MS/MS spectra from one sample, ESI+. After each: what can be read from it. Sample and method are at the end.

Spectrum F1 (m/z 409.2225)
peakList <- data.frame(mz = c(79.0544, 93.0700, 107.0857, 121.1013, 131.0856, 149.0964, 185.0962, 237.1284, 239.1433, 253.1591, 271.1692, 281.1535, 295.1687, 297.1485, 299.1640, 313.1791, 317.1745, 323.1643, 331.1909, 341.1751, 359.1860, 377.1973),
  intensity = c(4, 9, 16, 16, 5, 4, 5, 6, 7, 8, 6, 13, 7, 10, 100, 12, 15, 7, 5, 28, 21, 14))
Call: By mass alone: 121.1013 C9H13+, 107.0857 C8H11+, 93.0700 C7H9+. Formula: undetermined. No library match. Retention 471 s.

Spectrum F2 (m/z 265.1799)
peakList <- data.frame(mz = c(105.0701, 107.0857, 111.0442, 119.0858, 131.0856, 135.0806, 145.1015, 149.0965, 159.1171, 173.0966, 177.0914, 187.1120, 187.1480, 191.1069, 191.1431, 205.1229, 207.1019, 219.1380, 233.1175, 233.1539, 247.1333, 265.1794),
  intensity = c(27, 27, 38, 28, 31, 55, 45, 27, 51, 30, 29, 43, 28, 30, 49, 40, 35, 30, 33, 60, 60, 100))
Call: By mass alone: 159.1171 C12H15+, 149.0965 C10H13O+, 145.1015 C11H13+, 135.0806 C9H11O+, 131.0856 C10H11+, 119.0858 C9H11+, 111.0442 C6H7O2+, 107.0857 C8H11+, 105.0701 C8H9+. Formula: undetermined. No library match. Retention 472 s.

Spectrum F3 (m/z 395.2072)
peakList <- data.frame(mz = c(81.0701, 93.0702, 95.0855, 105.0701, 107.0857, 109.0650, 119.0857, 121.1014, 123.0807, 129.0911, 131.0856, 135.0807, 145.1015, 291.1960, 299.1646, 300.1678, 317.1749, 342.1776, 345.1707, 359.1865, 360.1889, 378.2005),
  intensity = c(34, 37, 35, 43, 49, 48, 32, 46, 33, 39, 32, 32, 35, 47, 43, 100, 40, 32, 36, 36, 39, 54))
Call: By mass alone: 145.1015 C11H13+, 135.0807 C9H11O+, 131.0856 C10H11+, 129.0911 C7H13O2+, 123.0807 C8H11O+, 121.1014 C9H13+, 119.0857 C9H11+, 109.0650 C7H9O+, 107.0857 C8H11+, 105.0701 C8H9+, 95.0855 C7H11+, 93.0702 C7H9+, 81.0701 C6H9+. Formula: undetermined. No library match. Retention 489 s.

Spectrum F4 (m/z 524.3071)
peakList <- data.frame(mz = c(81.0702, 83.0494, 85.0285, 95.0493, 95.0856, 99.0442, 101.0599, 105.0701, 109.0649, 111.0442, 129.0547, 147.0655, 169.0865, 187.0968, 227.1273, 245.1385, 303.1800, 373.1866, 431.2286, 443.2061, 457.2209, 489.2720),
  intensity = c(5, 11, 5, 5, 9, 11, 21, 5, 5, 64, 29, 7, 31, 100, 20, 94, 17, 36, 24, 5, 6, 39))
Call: By mass alone: 169.0865 C9H13O3+, 147.0655 C6H11O4+, 129.0547 C6H9O3+, 111.0442 C6H7O2+, 105.0701 C8H9+, 101.0599 C5H9O2+, 99.0442 C5H7O2+, 95.0856 C7H11+, 95.0493 C6H7O+, 83.0494 C5H7O+. Formula: undetermined. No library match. Retention 480 s.

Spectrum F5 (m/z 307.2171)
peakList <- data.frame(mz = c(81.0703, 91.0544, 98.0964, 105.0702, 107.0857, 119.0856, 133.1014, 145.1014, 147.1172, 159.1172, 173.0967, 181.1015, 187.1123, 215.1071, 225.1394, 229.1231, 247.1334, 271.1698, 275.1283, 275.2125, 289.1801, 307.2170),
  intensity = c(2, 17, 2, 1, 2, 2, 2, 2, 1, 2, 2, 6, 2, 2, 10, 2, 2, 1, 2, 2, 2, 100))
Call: By mass alone: 159.1172 C12H15+, 147.1172 C11H15+, 145.1014 C11H13+, 133.1014 C10H13+, 119.0856 C9H11+, 107.0857 C8H11+, 105.0702 C8H9+, 98.0964 C6H12N+, 91.0544 C7H7+, 81.0703 C6H9+. Formula: undetermined. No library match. Retention 496 s.

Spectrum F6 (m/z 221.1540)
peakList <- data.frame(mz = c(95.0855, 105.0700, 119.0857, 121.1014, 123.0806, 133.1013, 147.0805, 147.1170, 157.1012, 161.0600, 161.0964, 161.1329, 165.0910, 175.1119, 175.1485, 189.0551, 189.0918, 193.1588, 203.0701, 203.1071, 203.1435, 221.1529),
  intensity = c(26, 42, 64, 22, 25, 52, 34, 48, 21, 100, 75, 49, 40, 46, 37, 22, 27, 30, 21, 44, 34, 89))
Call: By mass alone: 161.1329 C12H17+, 147.1170 C11H15+, 133.1013 C10H13+, 123.0806 C8H11O+, 121.1014 C9H13+, 119.0857 C9H11+, 105.0700 C8H9+, 95.0855 C7H11+. Formula: undetermined. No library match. Retention 483 s.

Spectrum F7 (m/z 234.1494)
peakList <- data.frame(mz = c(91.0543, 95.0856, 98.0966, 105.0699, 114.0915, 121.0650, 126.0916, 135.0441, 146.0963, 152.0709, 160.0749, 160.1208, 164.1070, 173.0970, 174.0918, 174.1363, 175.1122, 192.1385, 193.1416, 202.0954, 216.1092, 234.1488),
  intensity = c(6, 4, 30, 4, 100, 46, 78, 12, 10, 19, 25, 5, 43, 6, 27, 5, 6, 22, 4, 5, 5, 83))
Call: By mass alone: 164.1070 C10H14NO+, 152.0709 C8H10NO2+, 146.0963 C10H12N+, 126.0916 C7H12NO+, 121.0650 C8H9O+, 114.0915 C6H12NO+, 98.0966 C6H12N+, 91.0543 C7H7+. Formula: undetermined. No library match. Retention 500 s.

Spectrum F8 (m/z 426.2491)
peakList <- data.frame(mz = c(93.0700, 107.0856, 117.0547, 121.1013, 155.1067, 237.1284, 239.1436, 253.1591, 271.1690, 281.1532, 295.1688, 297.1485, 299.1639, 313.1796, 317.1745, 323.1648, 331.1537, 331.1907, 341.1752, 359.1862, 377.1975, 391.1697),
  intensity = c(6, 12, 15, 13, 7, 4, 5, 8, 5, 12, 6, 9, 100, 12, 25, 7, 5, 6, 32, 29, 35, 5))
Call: By mass alone: 155.1067 C9H15O2+, 121.1013 C9H13+, 117.0547 C5H9O3+, 107.0856 C8H11+, 93.0700 C7H9+. Formula: undetermined. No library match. Retention 471 s.

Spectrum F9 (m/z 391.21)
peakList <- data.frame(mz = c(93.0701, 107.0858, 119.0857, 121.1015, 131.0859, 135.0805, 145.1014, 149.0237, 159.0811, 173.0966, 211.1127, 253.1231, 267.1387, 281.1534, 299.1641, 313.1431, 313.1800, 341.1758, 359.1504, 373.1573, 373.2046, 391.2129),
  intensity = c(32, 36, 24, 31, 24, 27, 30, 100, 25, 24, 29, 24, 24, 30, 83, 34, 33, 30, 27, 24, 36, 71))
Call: By mass alone: 145.1014 C11H13+, 135.0805 C9H11O+, 131.0859 C10H11+, 121.1015 C9H13+, 119.0857 C9H11+, 107.0858 C8H11+, 93.0701 C7H9+. Formula: undetermined. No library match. Retention 474 s.

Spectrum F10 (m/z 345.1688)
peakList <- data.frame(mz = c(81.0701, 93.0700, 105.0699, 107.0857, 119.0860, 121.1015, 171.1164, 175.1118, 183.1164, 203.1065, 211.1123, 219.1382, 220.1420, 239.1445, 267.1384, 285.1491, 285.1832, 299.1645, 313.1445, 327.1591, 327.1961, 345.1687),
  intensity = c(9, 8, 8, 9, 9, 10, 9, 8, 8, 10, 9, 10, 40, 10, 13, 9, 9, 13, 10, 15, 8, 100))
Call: By mass alone: 121.1015 C9H13+, 119.0860 C9H11+, 107.0857 C8H11+, 105.0699 C8H9+, 93.0700 C7H9+, 81.0701 C6H9+. Formula: undetermined. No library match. Retention 497 s.

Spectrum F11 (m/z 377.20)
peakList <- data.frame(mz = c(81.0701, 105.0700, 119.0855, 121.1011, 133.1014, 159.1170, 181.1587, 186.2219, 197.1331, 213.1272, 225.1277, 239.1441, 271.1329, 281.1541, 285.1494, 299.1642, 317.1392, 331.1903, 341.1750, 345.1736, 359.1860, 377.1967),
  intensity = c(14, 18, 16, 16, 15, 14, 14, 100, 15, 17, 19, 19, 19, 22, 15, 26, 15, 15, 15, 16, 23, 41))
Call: By mass alone: 159.1170 C12H15+, 133.1014 C10H13+, 121.1011 C9H13+, 119.0855 C9H11+, 105.0700 C8H9+, 81.0701 C6H9+. Formula: undetermined. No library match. Retention 468 s.

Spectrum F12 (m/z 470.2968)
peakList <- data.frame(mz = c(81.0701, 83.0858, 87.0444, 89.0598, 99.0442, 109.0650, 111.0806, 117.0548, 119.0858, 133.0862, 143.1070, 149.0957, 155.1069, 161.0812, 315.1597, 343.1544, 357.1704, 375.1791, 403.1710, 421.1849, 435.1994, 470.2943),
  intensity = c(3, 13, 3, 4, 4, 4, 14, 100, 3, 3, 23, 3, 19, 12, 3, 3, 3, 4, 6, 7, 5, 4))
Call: By mass alone: 161.0812 C7H13O4+, 155.1069 C9H15O2+, 143.1070 C8H15O2+, 117.0548 C5H9O3+, 111.0806 C7H11O+, 83.0858 C6H11+. Formula: undetermined. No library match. Retention 496 s.

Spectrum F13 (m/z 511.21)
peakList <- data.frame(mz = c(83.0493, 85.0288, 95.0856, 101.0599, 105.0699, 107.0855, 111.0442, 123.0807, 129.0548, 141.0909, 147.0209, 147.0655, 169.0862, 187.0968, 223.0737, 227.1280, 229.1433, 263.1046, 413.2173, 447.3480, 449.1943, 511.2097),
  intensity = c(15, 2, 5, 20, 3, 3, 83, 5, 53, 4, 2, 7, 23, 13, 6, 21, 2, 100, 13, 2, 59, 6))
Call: By mass alone: 169.0862 C9H13O3+, 147.0655 C6H11O4+, 129.0548 C6H9O3+, 111.0442 C6H7O2+, 101.0599 C5H9O2+, 83.0493 C5H7O+. Formula: undetermined. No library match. Retention 475 s.

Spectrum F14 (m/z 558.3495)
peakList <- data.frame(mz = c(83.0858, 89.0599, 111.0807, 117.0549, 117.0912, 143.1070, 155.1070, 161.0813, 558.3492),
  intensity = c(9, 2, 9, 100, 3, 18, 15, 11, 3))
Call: By mass alone: 161.0813 C7H13O4+, 155.1070 C9H15O2+, 143.1070 C8H15O2+, 117.0549 C5H9O3+, 111.0807 C7H11O+, 83.0858 C6H11+. Formula: undetermined. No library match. Retention 499 s.

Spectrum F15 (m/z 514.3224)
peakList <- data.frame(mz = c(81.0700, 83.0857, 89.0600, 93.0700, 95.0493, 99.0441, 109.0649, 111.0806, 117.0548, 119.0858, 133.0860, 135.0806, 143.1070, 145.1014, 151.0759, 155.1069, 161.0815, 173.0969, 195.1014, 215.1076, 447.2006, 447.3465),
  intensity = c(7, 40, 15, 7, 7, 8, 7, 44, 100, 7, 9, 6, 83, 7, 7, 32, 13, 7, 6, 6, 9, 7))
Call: By mass alone: 155.1069 C9H15O2+, 151.0759 C9H11O2+, 145.1014 C11H13+, 143.1070 C8H15O2+, 135.0806 C9H11O+, 133.0860 C6H13O3+, 119.0858 C9H11+, 117.0548 C5H9O3+, 111.0806 C7H11O+, 109.0649 C7H9O+, 99.0441 C5H7O2+, 95.0493 C6H7O+, 93.0700 C7H9+, 89.0600 C4H9O2+, 83.0857 C6H11+, 81.0700 C6H9+. Formula: undetermined. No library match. Retention 499 s.

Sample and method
Source given for the study: environmental samples
MS platform: Q Exactive
Material: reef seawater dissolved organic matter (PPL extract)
Extract: solid-phase extraction (PPL)
Setting: coral reef, Moorea
Dataset: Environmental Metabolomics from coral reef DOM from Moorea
